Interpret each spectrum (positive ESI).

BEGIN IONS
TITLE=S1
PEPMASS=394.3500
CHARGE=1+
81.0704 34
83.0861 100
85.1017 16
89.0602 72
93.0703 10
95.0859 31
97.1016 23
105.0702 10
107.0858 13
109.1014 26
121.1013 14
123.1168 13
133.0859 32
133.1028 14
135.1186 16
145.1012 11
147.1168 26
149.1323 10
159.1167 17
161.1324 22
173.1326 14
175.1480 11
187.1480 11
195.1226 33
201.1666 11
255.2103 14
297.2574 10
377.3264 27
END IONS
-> Small ions: 173.1326 C13H17+, 161.1324 C12H17+, 159.1167 C12H15+, 149.1323 C11H17+, 147.1168 C11H15+, 145.1012 C11H13+, 121.1013 C9H13+, 109.1014 C8H13+, 107.0858 C8H11+, 105.0702 C8H9+, 97.1016 C7H13+, 95.0859 C7H11+, 93.0703 C7H9+, 89.0602 C4H9O2+, 85.1017 C6H13+, 83.0861 C6H11+, 81.0704 C6H9+. No confident formula. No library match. Observed at 5.7 min.

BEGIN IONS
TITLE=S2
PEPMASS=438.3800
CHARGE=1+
81.0705 21 C6H9+
83.0869 8
85.1018 17 C6H13+
89.0602 100
93.0704 12 C7H9+
95.0860 22 C7H11+
97.1026 8
105.0713 8
107.0860 15 C8H11+
109.1014 21 C8H13+
111.1185 8
119.0871 8
121.1014 11 C9H13+
123.0820 6
123.1184 9
133.0860 54
133.1030 12
135.1168 10 C10H15+
145.1033 8
147.1188 7
149.1328 10 C11H17+
159.1189 7
161.1341 6
177.1144 12
239.1488 23 C10H23O6+
340.3198 10
421.3513 27
422.3638 6
END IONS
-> Likely formula C23H48O6 ([M+NH4]+, ion C23H52NO6+). Class: Organooxygen compounds. This scan alone may not settle the call. Estimated probability 0.87. Observed at 5.7 min.
Structure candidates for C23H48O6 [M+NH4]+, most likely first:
  2-[2-[2-[2-(2-tridecoxyethoxy)ethoxy]ethoxy]ethoxy]ethanol, CCCCCCCCCCCCCOCCOCCOCCOCCOCCO: 0.24
  none of these: 0.76

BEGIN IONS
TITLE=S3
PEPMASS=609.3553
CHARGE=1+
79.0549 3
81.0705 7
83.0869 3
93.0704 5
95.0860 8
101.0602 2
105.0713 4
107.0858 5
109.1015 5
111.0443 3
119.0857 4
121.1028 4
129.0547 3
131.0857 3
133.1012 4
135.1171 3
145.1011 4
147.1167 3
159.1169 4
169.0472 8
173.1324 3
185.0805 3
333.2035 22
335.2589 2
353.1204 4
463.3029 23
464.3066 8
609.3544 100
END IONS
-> Small ions: 173.1324 C13H17+, 159.1169 C12H15+, 147.1167 C11H15+, 145.1011 C11H13+, 135.1171 C10H15+, 133.1012 C10H13+, 131.0857 C10H11+, 119.0857 C9H11+, 111.0443 C6H7O2+, 109.1015 C8H13+, 107.0858 C8H11+, 101.0602 C5H9O2+, 95.0860 C7H11+, 93.0704 C7H9+, 81.0705 C6H9+, 79.0549 C6H7+. No confident formula. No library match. Observed at 5.7 min.

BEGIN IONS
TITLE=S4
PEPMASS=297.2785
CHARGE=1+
81.0705 32 C6H9+
83.0861 24 C6H11+
85.0653 18 C5H9O+
85.1026 7
93.0705 8 C7H9+
95.0860 45 C7H11+
97.1016 21 C7H13+
99.0809 8 C6H11O+
107.0858 9 C8H11+
109.1015 35 C8H13+
111.1171 11 C8H15+
113.0977 6
121.1014 14 C9H13+
123.1170 17
127.1134 4
135.1169 11 C10H15+
137.1343 7
149.1324 11 C11H17+
151.1501 5
163.1502 6
165.1638 6 C12H21+
177.1666 5
186.2216 12
191.1793 6
256.2633 76
257.2668 17
261.2576 9 C19H33+ (loss of 2 H2O)
297.2787 100 precursor
END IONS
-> Likely formula C19H36O2 ([M+H]+, ion C19H37O2+). Estimated probability 0.84. Observed at 5.7 min.

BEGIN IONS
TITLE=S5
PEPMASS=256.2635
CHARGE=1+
81.0712 2
83.0870 3
85.1024 1
87.0452 1
88.0763 10 C4H10NO+
93.0714 2
95.0859 4 C7H11+
97.0662 1
97.1023 1 C7H13+
102.0917 6 C5H12NO+
105.0709 1
107.0866 1 C8H11+
109.1016 3 C8H13+
116.1085 2
119.0868 2
121.1029 2
123.1180 1
130.1239 1 C7H16NO+
135.1189 2
145.1032 2
147.1185 2
157.1026 1
159.1188 2
161.1346 1
173.1350 3
199.1504 1
201.1300 1
256.2632 100 precursor
END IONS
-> Likely formula C16H33NO ([M+H]+, ion C16H34NO+). Estimated probability 0.90. Observed at 5.7 min.

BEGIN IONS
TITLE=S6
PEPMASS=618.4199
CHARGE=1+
81.0705 14 C6H9+
83.0861 31 C6H11+
95.0860 20 C7H11+
101.0602 14 C5H9O2+
109.1015 11 C8H13+
111.0443 19 C6H7O2+
111.0808 17 C7H11O+
129.0548 14 C6H9O3+
143.0702 9 C7H11O3+
147.0654 6 C6H11O4+
157.0861 12 C8H13O3+
175.0966 36 C8H15O4+
185.0808 41 C9H13O4+
199.0965 14 C10H15O4+
213.1120 100 C11H17O4+
214.1156 13
227.1311 7
231.1262 14 C14H17NO2+•
299.2576 13 C18H35O3+
359.1700 19 C17H27O8+
427.3058 24 C24H43O6+
428.3075 7
441.3214 8 C25H45O6+
455.3365 81 C26H47O6+
456.3394 30
469.3520 10 C27H49O6+
583.3841 8 C32H55O9+ (loss of H2O + NH3)
618.4173 6 precursor
END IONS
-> Ion formula probably C32H60NO10+. This scan alone may not settle the call. Estimated probability 0.61. Observed at 5.7 min.
Structure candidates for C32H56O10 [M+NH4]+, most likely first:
  CCCCCCCCCc1ccc(OCCOCCOCCOCCOCCOCCOCCOCCC(=O)O)cc1: 0.20
  none of these: 0.80

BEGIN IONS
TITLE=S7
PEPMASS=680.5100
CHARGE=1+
79.0549 30 C6H7+
81.0705 56 C6H9+
91.0547 19 C7H7+
93.0704 47 C7H9+
95.0860 51 C7H11+
105.0702 25 C8H9+
107.0859 35 C8H11+
109.1015 33 C8H13+
119.0857 28 C9H11+
121.1015 33 C9H13+
131.0857 20 C10H11+
133.1030 28
135.1169 23 C10H15+
145.1031 16
147.1171 23 C11H15+
159.1169 15 C12H15+
173.1350 16
269.1743 16 C15H25O4+
275.2006 29 C18H27O2+
309.2055 14 C18H29O4+
335.2576 100 C21H35O3+
336.2618 29
347.1827 16
349.2365 13
529.3879 27
569.4201 39 C36H57O5+
570.4224 17
609.4477 14
END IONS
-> Ion formula probably C39H70NO8+. Observed at 5.7 min.

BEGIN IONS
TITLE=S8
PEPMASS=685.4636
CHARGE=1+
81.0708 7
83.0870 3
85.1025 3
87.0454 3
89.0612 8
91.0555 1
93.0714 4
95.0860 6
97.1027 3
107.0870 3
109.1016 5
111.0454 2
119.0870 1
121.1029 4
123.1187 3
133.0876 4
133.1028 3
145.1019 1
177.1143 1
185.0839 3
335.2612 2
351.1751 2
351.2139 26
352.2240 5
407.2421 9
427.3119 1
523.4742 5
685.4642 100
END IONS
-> Small ions: 109.1016 C8H13+, 95.0860 C7H11+, 81.0708 C6H9+. No confident formula. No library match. Observed at 5.7 min.

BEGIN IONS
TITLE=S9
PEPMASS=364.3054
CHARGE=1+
81.0705 16 C6H9+
83.0867 7 C6H11+
85.0656 5 C5H9O+
85.0774 9
85.1017 22 C6H13+
89.0602 92
93.0712 7
95.0859 18 C7H11+
97.1028 8
109.1016 12 C8H13+
111.1182 8
121.1028 9
123.1184 8
133.0860 36
133.1022 5 C10H13+
135.1184 7
151.0965 100 C6H15O4+
152.1018 7
179.0935 9
319.2856 23 C18H39O4+ (loss of CH3NO)
320.2916 6
347.2642 9
END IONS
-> [M+NH4]+ of C19H38O5; a weak lead is 2-[2-(2-dodecoxyethoxy)ethoxy]ethyl formate, CCCCCCCCCCCCOCCOCCOCCOC=O or something close to it. Estimated probability 0.59. Observed at 5.7 min.
Structure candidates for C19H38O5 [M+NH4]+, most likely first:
  2-[2-(2-dodecoxyethoxy)ethoxy]ethyl formate, CCCCCCCCCCCCOCCOCCOCCOC=O: 0.59
  none of these: 0.41

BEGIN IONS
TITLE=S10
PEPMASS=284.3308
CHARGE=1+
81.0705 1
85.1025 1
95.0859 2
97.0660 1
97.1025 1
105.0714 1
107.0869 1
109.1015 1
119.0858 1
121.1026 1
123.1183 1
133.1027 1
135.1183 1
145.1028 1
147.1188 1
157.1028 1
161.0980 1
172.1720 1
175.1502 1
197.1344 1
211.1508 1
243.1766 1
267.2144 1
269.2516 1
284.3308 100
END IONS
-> The ion is C19H42N+. This scan alone may not settle the call. Observed at 5.8 min.

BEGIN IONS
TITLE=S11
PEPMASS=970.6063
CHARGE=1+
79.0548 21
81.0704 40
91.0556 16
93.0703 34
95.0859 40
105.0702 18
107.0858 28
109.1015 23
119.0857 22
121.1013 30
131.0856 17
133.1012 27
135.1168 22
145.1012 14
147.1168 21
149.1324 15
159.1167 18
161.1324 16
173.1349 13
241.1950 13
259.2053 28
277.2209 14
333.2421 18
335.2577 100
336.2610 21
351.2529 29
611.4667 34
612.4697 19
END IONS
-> Small ions: 161.1324 C12H17+, 159.1167 C12H15+, 149.1324 C11H17+, 147.1168 C11H15+, 145.1012 C11H13+, 135.1168 C10H15+, 133.1012 C10H13+, 131.0856 C10H11+, 121.1013 C9H13+, 119.0857 C9H11+, 109.1015 C8H13+, 107.0858 C8H11+, 105.0702 C8H9+, 95.0859 C7H11+, 93.0703 C7H9+, 81.0704 C6H9+, 79.0548 C6H7+. No confident formula. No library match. Observed at 5.8 min.

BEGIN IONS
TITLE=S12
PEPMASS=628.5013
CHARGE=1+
75.0447 20 C3H7O2+
81.0704 11 C6H9+
83.0862 7 C6H11+
85.1017 17 C6H13+
87.0454 6
89.0602 100 C4H9O2+
93.0703 10 C7H9+
95.0869 13
97.1027 7
105.0713 8
107.0860 12 C8H11+
109.1016 11 C8H13+
117.0917 8 C6H13O2+
119.0872 10
121.1027 7
123.1184 6
131.0871 5
133.0860 62 C6H13O3+
133.1029 8
135.1185 7
145.1011 8 C11H13+
159.1191 7
173.1328 7 C13H17+
177.1120 22 C8H17O4+
285.2831 6
415.2610 6
447.3560 7
611.4734 9 C32H67O10+ (loss of NH3)
END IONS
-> [M+NH4]+ of C32H66O10; a weak lead is CCCCCCCCCCCCCCOCCOCCOCCOCCOCCOCCOCCOCCOCCO or something close to it. Class: Organooxygen compounds. Estimated probability 0.62. Observed at 5.8 min.
Structure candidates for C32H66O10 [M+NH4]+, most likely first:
  CCCCCCCCCCCCCCOCCOCCOCCOCCOCCOCCOCCOCCOCCO: 0.62
  none of these: 0.38

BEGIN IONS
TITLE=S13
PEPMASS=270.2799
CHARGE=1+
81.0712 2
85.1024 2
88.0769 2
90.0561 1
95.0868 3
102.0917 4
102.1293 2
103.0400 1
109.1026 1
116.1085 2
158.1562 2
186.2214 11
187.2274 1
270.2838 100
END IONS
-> Small ions: 102.0917 C5H12NO+. Tentative formulas, best first: C17H36NO+, score 0.19. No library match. Observed at 5.8 min.

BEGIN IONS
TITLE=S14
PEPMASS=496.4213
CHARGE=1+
83.0861 4 C6H11+
85.1017 16 C6H13+
89.0602 100
90.0635 4
97.1017 5 C7H13+
133.0860 53
134.0893 4
177.1121 17
283.1749 16 C12H27O7+
285.2787 4
479.3942 14 C26H55O7+ (loss of NH3)
480.3970 5
END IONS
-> [M+NH4]+ of C26H54O7; a weak lead is 3,6,9,12,15,18-Hexaoxadotriacontan-1-ol, CCCCCCCCCCCCCCOCCOCCOCCOCCOCCOCCO or something close to it. Class: Organooxygen compounds. Estimated probability 0.58. Observed at 5.8 min.
Structure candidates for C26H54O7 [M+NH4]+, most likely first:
  3,6,9,12,15,18-Hexaoxadotriacontan-1-ol, CCCCCCCCCCCCCCOCCOCCOCCOCCOCCOCCO: 0.58
  none of these: 0.42

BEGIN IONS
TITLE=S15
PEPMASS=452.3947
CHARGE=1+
83.0861 5 C6H11+
85.1017 18 C6H13+
89.0602 100
90.0634 5
97.1016 5 C7H13+
133.0860 59
134.0894 4
151.0965 5 C6H15O4+
177.1121 11
195.1225 4 C8H19O5+
239.1486 27 C10H23O6+
435.3679 20 C24H51O6+ (loss of NH3)
436.3713 8
END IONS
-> [M+NH4]+ of C24H50O6; a weak lead is CCCCCCCCCCCCCCOCCOCCOCCOCCOCCO or something close to it. Class: Organooxygen compounds. Estimated probability 0.55. Observed at 5.8 min.
Structure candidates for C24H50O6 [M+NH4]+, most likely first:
  CCCCCCCCCCCCCCOCCOCCOCCOCCOCCO: 0.55
  none of these: 0.45

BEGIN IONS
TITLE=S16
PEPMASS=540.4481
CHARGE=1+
83.0860 5 C6H11+
85.1017 17 C6H13+
87.0447 5 C4H7O2+
89.0602 100
90.0636 6
95.0862 5 C7H11+
97.1015 6 C7H13+
133.0859 62
134.0894 5
177.1120 19
285.2779 4
327.2016 11 C14H31O8+
329.3051 4
523.4194 10 C28H59O8+ (loss of NH3)
524.4230 5
END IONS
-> [M+NH4]+ of C28H58O8; a weak lead is CCCCCCCCCCCCCCOCCOCCOCCOCCOCCOCCOCCO or something close to it. Class: Organooxygen compounds. Estimated probability 0.52. Observed at 5.8 min.
Structure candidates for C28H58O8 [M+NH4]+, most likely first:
  CCCCCCCCCCCCCCOCCOCCOCCOCCOCCOCCOCCO: 0.52
  none of these: 0.48

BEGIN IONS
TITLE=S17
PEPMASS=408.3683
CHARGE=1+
83.0861 4 C6H11+
85.1017 14 C6H13+
89.0602 100
90.0645 5
95.0860 4 C7H11+
97.1016 5 C7H13+
107.0707 8 C4H11O3+
109.1027 4
133.0860 46
151.0965 7 C6H15O4+
177.1122 13
195.1227 49 C8H19O5+
196.1260 5
391.3420 36 C22H47O5+ (loss of NH3)
392.3449 10
END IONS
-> [M+NH4]+ of C22H46O5; a weak lead is 2-[2-[2-(2-tetradecoxyethoxy)ethoxy]ethoxy]ethanol, CCCCCCCCCCCCCCOCCOCCOCCOCCO or something close to it. Estimated probability 0.69. Observed at 5.8 min.
Structure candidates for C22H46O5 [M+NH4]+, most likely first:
  2-[2-[2-(2-tetradecoxyethoxy)ethoxy]ethoxy]ethanol, CCCCCCCCCCCCCCOCCOCCOCCOCCO: 0.69
  none of these: 0.31

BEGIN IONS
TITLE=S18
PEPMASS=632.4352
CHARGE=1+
75.0447 11 C3H7O2+
81.0704 10 C6H9+
83.0861 29 C6H11+
95.0860 14 C7H11+
97.1017 7 C7H13+
101.0601 9 C5H9O2+
109.1015 9 C8H13+
111.0443 17 C6H7O2+
111.0807 16 C7H11O+
129.0547 13 C6H9O3+
129.0910 6 C7H13O2+
157.0859 14 C8H13O3+
175.0965 38 C8H15O4+
185.0807 38 C9H13O4+
199.0965 7 C10H15O4+
213.1120 100 C11H17O4+
214.1156 15
231.1226 18 C11H19O5+
313.2734 16 C19H37O3+
341.1597 8 C17H25O7+
359.1698 23 C17H27O8+
441.3207 23 C25H45O6+
442.3242 9
469.3522 72 C27H49O6+
470.3554 26
483.3677 12 C28H51O6+
597.3990 8 C33H57O9+ (loss of H2O + NH3)
632.4417 12 precursor
END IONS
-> Ion formula probably C33H62NO10+. Estimated probability 0.56. Observed at 5.8 min.

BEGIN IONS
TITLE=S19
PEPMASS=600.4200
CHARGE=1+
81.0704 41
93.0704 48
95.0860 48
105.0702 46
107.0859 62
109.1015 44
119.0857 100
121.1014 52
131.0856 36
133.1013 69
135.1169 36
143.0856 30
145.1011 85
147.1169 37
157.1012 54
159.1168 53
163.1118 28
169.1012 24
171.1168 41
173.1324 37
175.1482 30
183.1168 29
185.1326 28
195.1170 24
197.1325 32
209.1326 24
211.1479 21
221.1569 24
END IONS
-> Small ions: 173.1324 C13H17+, 171.1168 C13H15+, 169.1012 C13H13+, 159.1168 C12H15+, 157.1012 C12H13+, 147.1169 C11H15+, 145.1011 C11H13+, 143.0856 C11H11+, 135.1169 C10H15+, 133.1013 C10H13+, 131.0856 C10H11+, 121.1014 C9H13+, 119.0857 C9H11+, 109.1015 C8H13+, 107.0859 C8H11+, 105.0702 C8H9+, 95.0860 C7H11+, 93.0704 C7H9+, 81.0704 C6H9+. Tentative formulas, best first: C43H54NO+, score 0.33. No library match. Observed at 5.8 min.

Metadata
Organism: Zea mays
Instrument: Q-Exactive
Method: Q-Exactive LC-MS/MS
Health: healthy
Study: 3D-Maize I
MassIVE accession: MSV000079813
